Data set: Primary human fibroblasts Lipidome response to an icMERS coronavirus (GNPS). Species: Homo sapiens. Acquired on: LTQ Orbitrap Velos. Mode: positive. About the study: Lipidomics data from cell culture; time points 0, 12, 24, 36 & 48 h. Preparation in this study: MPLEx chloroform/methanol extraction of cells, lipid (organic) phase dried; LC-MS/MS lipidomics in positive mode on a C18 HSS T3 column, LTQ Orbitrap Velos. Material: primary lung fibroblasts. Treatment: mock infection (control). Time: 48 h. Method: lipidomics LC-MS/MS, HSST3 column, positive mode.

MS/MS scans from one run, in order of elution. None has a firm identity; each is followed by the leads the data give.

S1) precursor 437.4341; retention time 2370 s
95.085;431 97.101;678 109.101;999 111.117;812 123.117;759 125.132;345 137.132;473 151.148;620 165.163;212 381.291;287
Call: Ion C29H57O2+, likely [M+H]+ of C29H56O2; structure open.
Annotated peaks: m/z 165.163 C12H21+ | m/z 151.148 C11H19+ | m/z 137.132 C10H17+ | m/z 125.132 C9H17+ | m/z 123.117 C9H15+ | m/z 111.117 C8H15+ | m/z 109.101 C8H13+ | m/z 97.101 C7H13+ | m/z 95.085 C7H11+

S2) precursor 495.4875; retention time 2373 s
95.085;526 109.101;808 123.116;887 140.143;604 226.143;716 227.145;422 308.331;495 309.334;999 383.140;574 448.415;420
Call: By mass alone: 140.143 C9H18N+, 123.116 C9H15+, 109.101 C8H13+, 95.085 C7H11+. No formula scored well. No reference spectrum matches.

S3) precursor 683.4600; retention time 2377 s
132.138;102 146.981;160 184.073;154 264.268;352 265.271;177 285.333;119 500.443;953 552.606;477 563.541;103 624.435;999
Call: By mass alone: 132.138 C7H18NO+. No formula scored well. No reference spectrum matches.

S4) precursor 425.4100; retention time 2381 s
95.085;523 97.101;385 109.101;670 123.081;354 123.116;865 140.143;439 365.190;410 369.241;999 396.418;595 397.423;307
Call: By mass alone: 140.143 C9H18N+, 123.116 C9H15+, 123.081 C8H11O+, 109.101 C8H13+, 97.101 C7H13+, 95.085 C7H11+. No formula scored well. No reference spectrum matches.

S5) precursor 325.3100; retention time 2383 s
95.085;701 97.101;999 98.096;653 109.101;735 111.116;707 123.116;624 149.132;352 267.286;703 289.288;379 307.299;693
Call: Ion C21H41O2+, likely [M+H]+ of C21H40O2; structure open.
Annotated peaks: m/z 307.299 C21H39O+ | m/z 289.288 C21H37+ | m/z 149.132 C11H17+ | m/z 123.116 C9H15+ | m/z 111.116 C8H15+ | m/z 109.101 C8H13+ | m/z 97.101 C7H13+ | m/z 95.085 C7H11+

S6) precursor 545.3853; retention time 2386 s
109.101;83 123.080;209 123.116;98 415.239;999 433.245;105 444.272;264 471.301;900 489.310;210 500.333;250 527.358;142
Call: By mass alone: 123.116 C9H15+, 109.101 C8H13+. No formula scored well. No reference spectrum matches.

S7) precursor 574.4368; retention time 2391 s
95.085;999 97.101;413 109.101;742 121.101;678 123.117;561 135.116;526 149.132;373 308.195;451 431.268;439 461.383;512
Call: By mass alone: 149.132 C11H17+, 135.116 C10H15+, 123.117 C9H15+, 121.101 C9H13+, 109.101 C8H13+, 97.101 C7H13+, 95.085 C7H11+. No formula scored well. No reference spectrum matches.

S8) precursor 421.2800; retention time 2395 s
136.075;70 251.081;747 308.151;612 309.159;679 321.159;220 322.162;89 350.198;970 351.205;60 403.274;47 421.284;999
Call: Ion C27H37N2O2+, likely [M+H]+ of C27H36N2O2; structure open. Class: Anthracenes.
Structure candidates for C27H36N2O2 [M+H]+, most likely first: CCCCCCCCNc1ccc(NCCCCC)c2c1C(=O)c1ccccc1C2=O (in silico): 0.16 | CCCCC(CC)CNc1ccc(NCCC(C)C)c2c1C(=O)c1ccccc1C2=O: 0.12 | none of these: 0.72
Annotated peaks: m/z 421.284 C27H37N2O2+ precursor | m/z 403.274 C27H35N2O+ | m/z 351.205 C22H27N2O2+ | m/z 350.198 C22H26N2O2+• | m/z 321.159 C20H21N2O2+ | m/z 309.159 C19H21N2O2+ | m/z 308.151 C19H20N2O2+• | m/z 251.081 C15H11N2O2+ | m/z 136.075 C8H10NO+

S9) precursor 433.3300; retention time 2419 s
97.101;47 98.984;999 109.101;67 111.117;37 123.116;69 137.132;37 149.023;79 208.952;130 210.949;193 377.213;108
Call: Ion formula probably C27H45O4+. A better scan would help confirm this. Some main peaks are unassigned, so the spectrum may be mixed.

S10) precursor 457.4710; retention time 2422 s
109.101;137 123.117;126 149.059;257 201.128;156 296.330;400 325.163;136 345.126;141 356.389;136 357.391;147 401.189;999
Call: By mass alone: 123.117 C9H15+, 109.101 C8H13+. No formula scored well. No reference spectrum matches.

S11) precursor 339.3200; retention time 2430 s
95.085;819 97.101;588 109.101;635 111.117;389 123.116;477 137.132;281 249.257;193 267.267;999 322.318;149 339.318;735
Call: By mass alone: 137.132 C10H17+, 123.116 C9H15+, 111.117 C8H15+, 109.101 C8H13+, 97.101 C7H13+, 95.085 C7H11+. No formula scored well. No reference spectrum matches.

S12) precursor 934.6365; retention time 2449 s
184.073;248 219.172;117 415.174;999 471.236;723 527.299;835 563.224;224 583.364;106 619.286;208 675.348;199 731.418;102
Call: [M+NH4]+ of C56H84O10; a weak lead is CC(C)(C)c1cc(CCC(=O)OCC(CO)(COC(=O)CCc2cc(C(C)(C)C)c(O)c(C(C)(C)C)c2)COC(=O)CCc2cc(C(C)(C)C)c(O)c(C(C)(C)C)c2)cc(C(C)(C)C)c1O or something close to it.
Structure candidates for C56H84O10 [M+NH4]+, most likely first: CC(C)(C)c1cc(CCC(=O)OCC(CO)(COC(=O)CCc2cc(C(C)(C)C)c(O)c(C(C)(C)C)c2)COC(=O)CCc2cc(C(C)(C)C)c(O)c(C(C)(C)C)c2)cc(C(C)(C)C)c1O: 0.38 | none of these: 0.62
Annotated peaks: m/z 527.299 C31H43O7+ | m/z 471.236 C27H35O7+ | m/z 415.174 C23H27O7+ | m/z 184.073 C9H12O4+•

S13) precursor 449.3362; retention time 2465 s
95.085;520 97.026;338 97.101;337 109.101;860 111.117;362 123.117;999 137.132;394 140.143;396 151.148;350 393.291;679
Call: Candidate ion formulas, none certain: C26H45N2O4+ 0.57. The first would be C26H44N2O4 as [M+H]+. Assuming C26H45N2O4+: assigned ions: 151.148 C11H19+, 140.143 C9H18N+, 137.132 C10H17+, 123.117 C9H15+, 111.117 C8H15+, 109.101 C8H13+, 97.101 C7H13+, 95.085 C7H11+. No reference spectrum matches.

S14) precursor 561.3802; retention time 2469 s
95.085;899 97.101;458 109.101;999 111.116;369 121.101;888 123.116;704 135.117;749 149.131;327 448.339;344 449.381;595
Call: By mass alone: 149.131 C11H17+, 135.117 C10H15+, 123.116 C9H15+, 121.101 C9H13+, 111.116 C8H15+, 109.101 C8H13+, 97.101 C7H13+, 95.085 C7H11+. No formula scored well. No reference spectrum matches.

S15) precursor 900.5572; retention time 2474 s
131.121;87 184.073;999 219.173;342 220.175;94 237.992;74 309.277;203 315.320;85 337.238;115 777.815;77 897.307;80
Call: Ion formula probably C47H83NO13P+. Another ion of the same compound would help confirm this.
Annotated peaks: m/z 337.238 C20H33O4+ | m/z 309.277 C20H37O2+ | m/z 219.173 C15H23O+ | m/z 184.073 C5H15NO4P+

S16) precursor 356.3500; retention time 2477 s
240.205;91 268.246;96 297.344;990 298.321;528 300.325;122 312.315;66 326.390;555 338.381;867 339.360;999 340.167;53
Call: Ion formula probably C22H46NO2+. Some main peaks are unassigned, so the spectrum may be mixed.

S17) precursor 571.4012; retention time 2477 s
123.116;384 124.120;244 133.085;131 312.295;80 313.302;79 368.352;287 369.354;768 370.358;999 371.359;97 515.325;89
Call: By mass alone: 123.116 C9H15+. No formula scored well. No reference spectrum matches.

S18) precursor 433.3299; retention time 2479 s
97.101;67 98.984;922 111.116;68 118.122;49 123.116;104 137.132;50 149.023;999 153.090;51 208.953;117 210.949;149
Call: Ion formula probably C27H45O4+.

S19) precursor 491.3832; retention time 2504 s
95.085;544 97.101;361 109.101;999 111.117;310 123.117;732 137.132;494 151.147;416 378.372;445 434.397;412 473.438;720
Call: By mass alone: 151.147 C11H19+, 137.132 C10H17+, 123.117 C9H15+, 111.117 C8H15+, 109.101 C8H13+, 97.101 C7H13+, 95.085 C7H11+. No formula scored well. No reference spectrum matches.

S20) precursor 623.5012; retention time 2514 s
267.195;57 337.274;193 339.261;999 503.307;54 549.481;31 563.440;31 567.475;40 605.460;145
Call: Ion formula C41H67O4+; adduct and structure open. A better scan would help confirm this. Some main peaks are unassigned, so the spectrum may be mixed.

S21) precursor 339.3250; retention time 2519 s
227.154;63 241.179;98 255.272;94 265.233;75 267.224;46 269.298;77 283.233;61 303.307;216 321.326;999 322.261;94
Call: Ion formula C22H43O2+; adduct and structure open. A better scan would help confirm this. Some main peaks are unassigned, so the spectrum may be mixed.

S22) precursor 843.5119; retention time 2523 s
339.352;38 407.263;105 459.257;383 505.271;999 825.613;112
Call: Ion formula probably C46H77NaO10P+.
Annotated peaks: m/z 505.271 C28H42O6P+

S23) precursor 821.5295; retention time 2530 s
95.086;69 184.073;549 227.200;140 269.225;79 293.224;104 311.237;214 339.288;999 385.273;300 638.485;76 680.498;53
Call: By mass alone: 95.086 C7H11+. No formula scored well. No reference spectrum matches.

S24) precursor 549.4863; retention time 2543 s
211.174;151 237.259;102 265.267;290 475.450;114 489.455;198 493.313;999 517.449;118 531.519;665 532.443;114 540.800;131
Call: Ion formula probably C35H65O4+. A better scan would help confirm this. Some main peaks are unassigned, so the spectrum may be mixed.

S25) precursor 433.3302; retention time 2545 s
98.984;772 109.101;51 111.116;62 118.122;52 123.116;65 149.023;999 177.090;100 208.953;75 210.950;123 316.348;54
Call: Ion formula probably C27H45O4+.
Structure candidates for C27H44O4 [M+H]+, most likely first: 2-O-decyl 1-O-nonyl benzene-1,2-dicarboxylate, CCCCCCCCCCOC(=O)c1ccccc1C(=O)OCCCCCCCCC: 0.16 | none of these: 0.84
Annotated peaks: m/z 177.090 C11H13O2+ | m/z 149.023 C8H5O3+ | m/z 123.116 C9H15+ | m/z 111.116 C8H15+ | m/z 109.101 C8H13+

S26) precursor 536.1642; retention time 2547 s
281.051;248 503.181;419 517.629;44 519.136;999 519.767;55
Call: Reads as siloxane background ion. A better scan would help confirm this.

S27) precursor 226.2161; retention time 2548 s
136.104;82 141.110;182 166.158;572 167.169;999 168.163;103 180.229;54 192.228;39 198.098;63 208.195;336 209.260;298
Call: Ion formula probably C14H28NO+. A better scan would help confirm this. Some main peaks are unassigned, so the spectrum may be mixed.

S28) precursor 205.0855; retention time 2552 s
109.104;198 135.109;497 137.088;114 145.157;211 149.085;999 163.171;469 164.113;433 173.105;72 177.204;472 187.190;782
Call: Ion formula probably C12H13O3+. A better scan would help confirm this. Some main peaks are unassigned, so the spectrum may be mixed.

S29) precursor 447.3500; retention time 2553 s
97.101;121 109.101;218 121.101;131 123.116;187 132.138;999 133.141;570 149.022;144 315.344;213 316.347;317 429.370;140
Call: By mass alone: 132.138 C7H18NO+, 123.116 C9H15+, 121.101 C9H13+, 109.101 C8H13+, 97.101 C7H13+. No formula scored well. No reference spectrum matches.

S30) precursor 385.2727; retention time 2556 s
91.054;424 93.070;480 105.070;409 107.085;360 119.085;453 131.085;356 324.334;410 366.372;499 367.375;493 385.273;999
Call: Ion formula C25H37O3+; adduct and structure open.
Annotated peaks: m/z 385.273 C25H37O3+ precursor | m/z 131.085 C10H11+ | m/z 119.085 C9H11+ | m/z 107.085 C8H11+ | m/z 105.070 C8H9+ | m/z 93.070 C7H9+ | m/z 91.054 C7H7+
